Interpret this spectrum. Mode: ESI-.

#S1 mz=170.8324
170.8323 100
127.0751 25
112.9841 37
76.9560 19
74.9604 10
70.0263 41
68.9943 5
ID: Likely inorganic or metal-containing ion. This scan alone may not settle the call. The spectrum may be mixed. Retention time: 29.5 min. Collision energy 21.5.

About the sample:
Species: Solanum lycopersicum
MS platform: Thermo Q Exactive Plus Orbitrap
Treatment: control (no waterlogging)
Method: C30 reversed phase, negative mode
Strain: Moneymaker
Extract: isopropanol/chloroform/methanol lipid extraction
Material: roots
Run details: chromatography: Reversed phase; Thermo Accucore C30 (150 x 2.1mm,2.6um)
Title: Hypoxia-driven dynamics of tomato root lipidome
